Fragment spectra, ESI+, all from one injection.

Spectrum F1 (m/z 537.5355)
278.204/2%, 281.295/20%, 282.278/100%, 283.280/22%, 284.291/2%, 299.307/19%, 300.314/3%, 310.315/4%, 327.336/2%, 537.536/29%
[M+H]+ of C34H68N2O2; a weak lead is N-[2-(hexadecanoylamino)ethyl]hexadecanamide, CCCCCCCCCCCCCCCC(=O)NCCNC(=O)CCCCCCCCCCCCCCC or something close to it. Class: Fatty Acyls. Retention time: 626 s.
Peak assignments: 537.536: C34H69N2O2+ precursor; 299.307: C18H39N2O+; 282.278: C18H36NO+; 281.295: C18H37N2+
Structure candidates for C34H68N2O2 [M+H]+, most likely first: 67% N-[2-(hexadecanoylamino)ethyl]hexadecanamide, CCCCCCCCCCCCCCCC(=O)NCCNC(=O)CCCCCCCCCCCCCCC; 33% something else

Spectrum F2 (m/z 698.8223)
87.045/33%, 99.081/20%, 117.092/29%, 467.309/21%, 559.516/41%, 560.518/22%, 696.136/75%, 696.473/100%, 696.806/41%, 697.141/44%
Fragments with one fitting formula: 99.081 C6H11O+, 87.045 C4H7O2+. Retention time: 629 s.

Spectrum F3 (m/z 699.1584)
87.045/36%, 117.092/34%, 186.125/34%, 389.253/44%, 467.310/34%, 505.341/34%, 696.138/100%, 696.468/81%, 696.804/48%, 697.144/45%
Unassigned. Retention time: 629 s.

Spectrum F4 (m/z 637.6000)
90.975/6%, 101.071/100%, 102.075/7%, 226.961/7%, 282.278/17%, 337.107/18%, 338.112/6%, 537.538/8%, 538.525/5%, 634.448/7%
Reads as inorganic or metal-containing ion. A better scan would help confirm this. Retention time: 629 s.

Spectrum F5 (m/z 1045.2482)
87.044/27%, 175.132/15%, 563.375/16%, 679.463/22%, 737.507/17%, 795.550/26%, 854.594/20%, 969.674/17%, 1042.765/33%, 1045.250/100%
Fragments with one fitting formula: 87.044 C4H7O2+. Retention time: 630 s.

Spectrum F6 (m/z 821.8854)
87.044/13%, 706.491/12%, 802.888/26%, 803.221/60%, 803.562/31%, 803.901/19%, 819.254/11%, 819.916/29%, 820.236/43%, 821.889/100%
Fragments with one fitting formula: 87.044 C4H7O2+. Retention time: 634 s.

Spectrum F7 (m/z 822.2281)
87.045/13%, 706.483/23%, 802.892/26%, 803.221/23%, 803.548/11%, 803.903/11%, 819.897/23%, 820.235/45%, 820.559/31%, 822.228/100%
Fragments with one fitting formula: 87.045 C4H7O2+. Retention time: 638 s.

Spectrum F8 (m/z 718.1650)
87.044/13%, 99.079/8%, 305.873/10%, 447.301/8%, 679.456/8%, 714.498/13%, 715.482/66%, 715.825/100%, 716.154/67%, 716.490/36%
Fragments with one fitting formula: 87.044 C4H7O2+. Retention time: 642 s.

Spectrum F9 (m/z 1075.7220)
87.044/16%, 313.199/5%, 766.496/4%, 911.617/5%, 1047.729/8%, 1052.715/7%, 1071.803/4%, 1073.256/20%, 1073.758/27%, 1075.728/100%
Precursor loses CO to 1047.729. Fragments with one fitting formula: 87.044 C4H7O2+. Retention time: 644 s.

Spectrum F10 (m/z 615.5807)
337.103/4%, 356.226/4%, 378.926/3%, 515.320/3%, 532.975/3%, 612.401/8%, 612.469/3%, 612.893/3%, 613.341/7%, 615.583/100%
Ion formula probably C38H76N2NaO2+. Another ion of the same compound would help confirm this. Retention time: 648 s.

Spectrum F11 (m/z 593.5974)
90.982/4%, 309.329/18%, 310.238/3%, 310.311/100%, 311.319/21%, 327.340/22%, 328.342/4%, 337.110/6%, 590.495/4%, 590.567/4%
Formula candidates: C38H77N2O2+ (score 0.15, explains 28%). Retention time: 652 s.

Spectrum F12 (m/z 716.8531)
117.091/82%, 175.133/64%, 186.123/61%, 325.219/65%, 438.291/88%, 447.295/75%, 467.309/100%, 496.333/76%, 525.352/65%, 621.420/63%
Unknown. Retention time: 654 s.

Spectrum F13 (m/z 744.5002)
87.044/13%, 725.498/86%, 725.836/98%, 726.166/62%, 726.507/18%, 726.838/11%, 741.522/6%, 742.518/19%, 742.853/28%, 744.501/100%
Fragments with one fitting formula: 87.044 C4H7O2+. Retention time: 655 s.

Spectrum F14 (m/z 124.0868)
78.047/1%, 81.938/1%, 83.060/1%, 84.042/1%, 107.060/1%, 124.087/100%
The ion is C6H10N3+. Retention time: 659 s.

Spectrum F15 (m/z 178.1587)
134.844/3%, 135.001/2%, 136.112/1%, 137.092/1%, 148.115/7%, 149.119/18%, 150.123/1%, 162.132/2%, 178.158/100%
The ion is C12H20N+. A better scan would help confirm this. Retention time: 661 s.

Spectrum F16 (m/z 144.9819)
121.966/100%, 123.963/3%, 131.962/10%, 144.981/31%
Reads as inorganic or metal-containing ion. Retention time: 662 s.

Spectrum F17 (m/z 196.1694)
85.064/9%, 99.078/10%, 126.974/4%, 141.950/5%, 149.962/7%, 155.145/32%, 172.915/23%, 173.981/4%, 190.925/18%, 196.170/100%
Ion formula probably C12H22NO+. Retention time: 664 s.

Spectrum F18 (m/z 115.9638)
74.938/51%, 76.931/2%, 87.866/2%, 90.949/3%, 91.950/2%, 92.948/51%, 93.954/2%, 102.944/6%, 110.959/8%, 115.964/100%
Reads as inorganic or metal-containing ion. Retention time: 665 s.

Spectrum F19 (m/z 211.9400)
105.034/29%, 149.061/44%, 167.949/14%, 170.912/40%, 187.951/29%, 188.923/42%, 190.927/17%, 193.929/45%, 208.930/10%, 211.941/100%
Reads as inorganic or metal-containing ion. Retention time: 667 s.

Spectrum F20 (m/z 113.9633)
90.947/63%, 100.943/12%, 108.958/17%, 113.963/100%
Reads as inorganic or metal-containing ion. Retention time: 668 s.

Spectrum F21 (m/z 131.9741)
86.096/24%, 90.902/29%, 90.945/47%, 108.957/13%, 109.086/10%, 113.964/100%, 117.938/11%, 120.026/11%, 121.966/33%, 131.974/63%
Reads as inorganic or metal-containing ion. Retention time: 669 s.

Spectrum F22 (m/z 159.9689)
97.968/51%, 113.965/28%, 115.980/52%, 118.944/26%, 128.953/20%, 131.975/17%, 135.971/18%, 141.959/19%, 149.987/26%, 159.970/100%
Reads as inorganic or metal-containing ion. Retention time: 669 s.

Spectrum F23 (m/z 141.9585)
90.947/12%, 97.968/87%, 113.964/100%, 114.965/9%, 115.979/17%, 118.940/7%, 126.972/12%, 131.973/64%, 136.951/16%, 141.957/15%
Reads as inorganic or metal-containing ion. Retention time: 670 s.

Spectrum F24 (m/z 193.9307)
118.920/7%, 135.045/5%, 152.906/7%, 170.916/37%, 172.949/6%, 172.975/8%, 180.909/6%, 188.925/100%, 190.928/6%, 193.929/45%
Reads as inorganic or metal-containing ion. Retention time: 671 s.

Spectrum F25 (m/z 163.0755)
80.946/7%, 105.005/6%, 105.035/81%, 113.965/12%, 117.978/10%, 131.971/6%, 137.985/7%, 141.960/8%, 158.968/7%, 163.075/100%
The ion is C10H11O2+. A better scan would help confirm this. Retention time: 676 s.

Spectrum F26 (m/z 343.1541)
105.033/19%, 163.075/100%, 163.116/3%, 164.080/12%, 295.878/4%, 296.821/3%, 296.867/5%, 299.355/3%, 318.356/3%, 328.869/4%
[M+H]+ of C20H22O5; probably Di(propylene glycol) dibenzoate, CC(COCC(C)OC(=O)c1ccccc1)OC(=O)c1ccccc1 or a near isomer. A better scan would help confirm this. Retention time: 676 s.
Peak assignments: 163.075: C10H11O2+ loss of C10H12O3; 105.033: C7H5O+
Structure candidates for C20H22O5 [M+H]+, most likely first: 47% Di(propylene glycol) dibenzoate, CC(COCC(C)OC(=O)c1ccccc1)OC(=O)c1ccccc1; 7% 2-(2-benzoyloxypropoxy)propyl benzoate, CC(COC(=O)c1ccccc1)OCC(C)OC(=O)c1ccccc1; 5% 3-(3-benzoyloxypropoxy)propyl benzoate, O=C(OCCCOCCCOC(=O)c1ccccc1)c1ccccc1; 41% something else

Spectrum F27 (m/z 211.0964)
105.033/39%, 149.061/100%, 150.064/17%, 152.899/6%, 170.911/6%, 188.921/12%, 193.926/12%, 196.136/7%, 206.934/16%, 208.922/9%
Ion formula probably C11H15O4+. Retention time: 677 s.

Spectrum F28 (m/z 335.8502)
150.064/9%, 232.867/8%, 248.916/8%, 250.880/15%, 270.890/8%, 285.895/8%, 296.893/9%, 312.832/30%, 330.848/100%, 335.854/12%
Reads as inorganic or metal-containing ion. Retention time: 679 s.

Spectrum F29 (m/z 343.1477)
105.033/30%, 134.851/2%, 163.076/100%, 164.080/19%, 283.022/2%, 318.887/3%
Likely formula C19H22N2O2S ([M+H]+, ion C19H23N2O2S+). A better scan would help confirm this. Retention time: 683 s.
Peak assignments: 163.076: C10H11O2+ loss of C9H12N2S; 105.033: C7H5O+

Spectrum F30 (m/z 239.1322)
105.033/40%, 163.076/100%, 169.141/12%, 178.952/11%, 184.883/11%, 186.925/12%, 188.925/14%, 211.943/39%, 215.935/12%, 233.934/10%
Not annotated. Retention time: 684 s.

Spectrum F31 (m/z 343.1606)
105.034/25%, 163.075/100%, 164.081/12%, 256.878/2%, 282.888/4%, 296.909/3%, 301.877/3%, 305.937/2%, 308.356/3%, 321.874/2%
Formula candidates: C13H27O10+ (score 0.10, explains 34%). Retention time: 685 s.

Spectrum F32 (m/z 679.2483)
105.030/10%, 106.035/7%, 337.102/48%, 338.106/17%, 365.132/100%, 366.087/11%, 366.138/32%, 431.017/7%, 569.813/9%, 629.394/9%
Ion formula probably C35H35N8O5S+. A better scan would help confirm this. Retention time: 688 s.
Peak assignments: 105.030: C2H5N2O3+
Structure candidates for C35H34N8O5S [M+H]+, most likely first: 19% [C-]#[N+]C(=Cc1cc2c(s1)-c1ccc(N(C)CCOC(=O)NCc3ccc(COc4nc(N)nc5nc[nH]c45)cc3)cc1C2(C)C)C(=O)OC; 10% COC(=O)C(C#N)=Cc1cc2c(s1)-c1ccc(N(C)CCOC(=O)NCc3ccc(COc4nc(N)nc5nc[nH]c45)cc3)cc1C2(C)C; 71% something else

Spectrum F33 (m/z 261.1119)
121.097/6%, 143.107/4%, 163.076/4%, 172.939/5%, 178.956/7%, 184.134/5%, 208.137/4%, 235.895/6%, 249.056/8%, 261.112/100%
Ion formula probably C15H17O4+. A better scan would help confirm this. Retention time: 688 s.

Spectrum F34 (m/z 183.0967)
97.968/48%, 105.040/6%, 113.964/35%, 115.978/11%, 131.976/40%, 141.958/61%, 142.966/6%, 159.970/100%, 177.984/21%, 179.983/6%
Reads as inorganic or metal-containing ion. Retention time: 688 s.

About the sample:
Species: Homo sapiens
Acquired on: maXis
Material: feces
Project: Danone fermentation study
Keywords: fecal, fermentation, fermented foods
